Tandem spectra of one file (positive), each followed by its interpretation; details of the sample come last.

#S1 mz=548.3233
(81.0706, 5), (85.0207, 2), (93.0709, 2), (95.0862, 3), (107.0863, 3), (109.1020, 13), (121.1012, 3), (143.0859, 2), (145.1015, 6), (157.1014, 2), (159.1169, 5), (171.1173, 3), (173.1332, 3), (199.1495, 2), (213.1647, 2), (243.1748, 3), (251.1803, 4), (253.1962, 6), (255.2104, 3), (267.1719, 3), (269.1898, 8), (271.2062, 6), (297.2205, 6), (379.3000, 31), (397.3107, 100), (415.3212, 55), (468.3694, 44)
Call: Composition C27H50NO8S+; not identified further. Elutes at 6.5 min.

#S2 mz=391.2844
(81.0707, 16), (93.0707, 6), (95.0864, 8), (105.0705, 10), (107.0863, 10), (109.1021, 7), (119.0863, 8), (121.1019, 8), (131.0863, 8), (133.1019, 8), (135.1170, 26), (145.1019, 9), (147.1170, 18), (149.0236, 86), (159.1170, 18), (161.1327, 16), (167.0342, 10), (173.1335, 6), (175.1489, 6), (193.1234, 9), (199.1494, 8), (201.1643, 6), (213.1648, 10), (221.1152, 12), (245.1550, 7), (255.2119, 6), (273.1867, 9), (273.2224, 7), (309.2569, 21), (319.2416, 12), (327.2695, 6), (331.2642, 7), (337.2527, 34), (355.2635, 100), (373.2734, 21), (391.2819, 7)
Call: Likely 12-Ketolithocholic acid, CC(CCC(=O)O)C1CCC2C3CCC4CC(O)CCC4(C)C3CC(=O)C12C or a close isomer (C24H38O4, [M+H]+). Class: Steroids and steroid derivatives. (p = 0.75). Elutes at 6.6 min.
Possible structures for C24H38O4 [M+H]+ (probability): 12-Ketolithocholic acid, CC(CCC(=O)O)C1CCC2C3CCC4CC(O)CCC4(C)C3CC(=O)C12C: 28%; 3beta-Hydroxy-11-oxo-5beta-cholan-24-oic Acid, CC(CCC(=O)O)C1CCC2C3CCC4CC(O)CCC4(C)C3C(=O)CC12C: 12%; 3alpha,7beta-Dihydroxy-5beta-chol-22-en-24-oic Acid, CC(C=CC(=O)O)C1CCC2C3C(O)CC4CC(O)CCC4(C)C3CCC12C: 6%; 7beta-Hydroxy-12-oxo-5beta-cholan-24-oic Acid, CC(CCC(=O)O)C1CCC2C3C(O)CC4CCCCC4(C)C3CC(=O)C12C: 5%; something else: 49%
Peaks: 81.0707 = C6H9+; 93.0707 = C7H9+; 95.0864 = C7H11+; 105.0705 = C8H9+; 107.0863 = C8H11+; 109.1021 = C8H13+; 119.0863 = C9H11+; 121.1019 = C9H13+; 131.0863 = C10H11+; 133.1019 = C10H13+; 135.1170 = C10H15+; 145.1019 = C11H13+; 147.1170 = C11H15+; 149.0236 = C8H5O3+; 159.1170 = C12H15+; 161.1327 = C12H17+; 167.0342 = C8H7O4+; 173.1335 = C13H17+; 175.1489 = C13H19+; 193.1234 = C12H17O2+; 199.1494 = C15H19+; 201.1643 = C15H21+; 213.1648 = C16H21+; 245.1550 = C16H21O2+; 255.2119 = C19H27+; 273.1867 = C18H25O2+; 273.2224 = C19H29O+; 319.2416 = C24H31+ (loss of H8O4); 327.2695 = C23H35O+ (loss of CH2O2 + H2O); 331.2642 = C22H35O2+ (loss of C2H4O2); 337.2527 = C24H33O+ (loss of 3 H2O); 355.2635 = C24H35O2+ (loss of 2 H2O); 373.2734 = C24H37O3+ (loss of H2O); 391.2819 = precursor

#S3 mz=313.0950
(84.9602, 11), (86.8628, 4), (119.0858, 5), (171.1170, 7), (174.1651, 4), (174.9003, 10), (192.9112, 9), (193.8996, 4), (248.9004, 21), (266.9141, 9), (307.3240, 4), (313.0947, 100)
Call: Low-mass fragments fit 119.0858 C9H11+. No confident formula. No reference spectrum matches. Elutes at 6.6 min.

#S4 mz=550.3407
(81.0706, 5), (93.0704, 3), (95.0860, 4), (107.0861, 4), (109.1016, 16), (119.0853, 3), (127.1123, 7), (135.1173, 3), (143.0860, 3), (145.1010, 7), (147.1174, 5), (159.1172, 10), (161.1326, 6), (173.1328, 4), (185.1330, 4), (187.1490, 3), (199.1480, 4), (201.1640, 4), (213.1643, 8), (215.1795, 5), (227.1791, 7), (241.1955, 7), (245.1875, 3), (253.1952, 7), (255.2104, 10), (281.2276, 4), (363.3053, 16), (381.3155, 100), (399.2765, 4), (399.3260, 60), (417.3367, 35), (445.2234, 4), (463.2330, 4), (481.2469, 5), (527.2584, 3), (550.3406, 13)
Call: Likely formula C27H48O8S ([M+NH4]+, ion C27H52NO8S+). Elutes at 6.7 min.

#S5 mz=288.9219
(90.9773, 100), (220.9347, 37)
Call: Reads as inorganic or metal-containing ion. A better scan would help confirm this. (p = 0.78). Elutes at 6.8 min.

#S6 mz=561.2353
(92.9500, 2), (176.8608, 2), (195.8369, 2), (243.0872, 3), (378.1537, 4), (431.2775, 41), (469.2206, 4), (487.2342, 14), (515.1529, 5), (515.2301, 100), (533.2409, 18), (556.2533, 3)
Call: Neutral losses: CO to 533.2409, CH2O2 to 515.2301, C2H2O3 to 487.2342. No confident formula. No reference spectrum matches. Elutes at 6.8 min.

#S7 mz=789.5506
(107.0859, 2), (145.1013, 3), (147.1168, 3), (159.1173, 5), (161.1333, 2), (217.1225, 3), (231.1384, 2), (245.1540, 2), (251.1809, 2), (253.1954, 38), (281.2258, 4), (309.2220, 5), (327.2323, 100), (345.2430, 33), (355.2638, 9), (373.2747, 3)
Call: Ion formula probably C46H77O10+. A better scan would help confirm this. (p = 0.79). Elutes at 6.8 min.
Possible structures for C23H38O5 [2M+H]+ (probability): Norcholic acid, CC(CC(=O)O)C1CCC2C3C(O)CC4CC(O)CCC4(C)C3CC(O)C12C: 30%; Noravicholic acid, CC(CC(=O)O)C1C(O)CC2C3C(O)CC4CC(O)CCC4(C)C3CCC21C: 12%; something else: 58%
Peaks: 159.1173 = C12H15+; 253.1954 = C19H25+; 309.2220 = C22H29O+; 327.2323 = C22H31O2+; 345.2430 = C22H33O3+; 355.2638 = C24H35O2+

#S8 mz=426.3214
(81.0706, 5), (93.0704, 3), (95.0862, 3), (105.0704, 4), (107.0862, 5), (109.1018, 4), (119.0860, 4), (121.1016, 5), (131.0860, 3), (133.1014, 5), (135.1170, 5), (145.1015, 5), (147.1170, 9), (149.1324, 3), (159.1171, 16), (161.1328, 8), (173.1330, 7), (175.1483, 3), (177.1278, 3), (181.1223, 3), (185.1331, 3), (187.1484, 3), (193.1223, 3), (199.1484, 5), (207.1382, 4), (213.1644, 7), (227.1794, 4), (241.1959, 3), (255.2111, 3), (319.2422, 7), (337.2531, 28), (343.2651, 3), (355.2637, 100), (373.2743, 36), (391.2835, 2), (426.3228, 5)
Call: Likely Muricholic acid, CC(CCC(=O)O)C1CCC2C3C(O)C(O)C4CC(O)CCC4(C)C3CCC12C (C24H40O5, [M+NH4]+). Class: Steroids and steroid derivatives. (p = 0.73). Elutes at 6.9 min.
Possible structures for C24H40O5 [M+NH4]+ (probability): Muricholic acid, CC(CCC(=O)O)C1CCC2C3C(O)C(O)C4CC(O)CCC4(C)C3CCC12C: 73%; CC(CCC(=O)O)C1CCC2C3C(O)CC4CC(O)CCC4(C)C3C(O)CC12C: 5%; something else: 22%
Peaks: 81.0706 = C6H9+; 107.0862 = C8H11+; 121.1016 = C9H13+; 133.1014 = C10H13+; 135.1170 = C10H15+; 145.1015 = C11H13+; 147.1170 = C11H15+; 159.1171 = C12H15+; 161.1328 = C12H17+; 173.1330 = C13H17+; 199.1484 = C15H19+; 207.1382 = C13H19O2+; 213.1644 = C16H21+; 227.1794 = C17H23+; 337.2531 = C24H33O+ (loss of H11NO4); 355.2637 = C24H35O2+ (loss of H9NO3); 373.2743 = C24H37O3+ (loss of 2 H2O + NH3); 426.3228 = precursor

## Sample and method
Sample origin: Mus musculus
Instrument: Q Exactive
Health: healthy
Treatment: normal chow diet (control)
Time: day 82
Method: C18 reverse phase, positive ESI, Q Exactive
Material: feces
Extract: methanol-water (4:1)
Title: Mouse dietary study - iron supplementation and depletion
Tags: Dietary study, iron, metals
Accession: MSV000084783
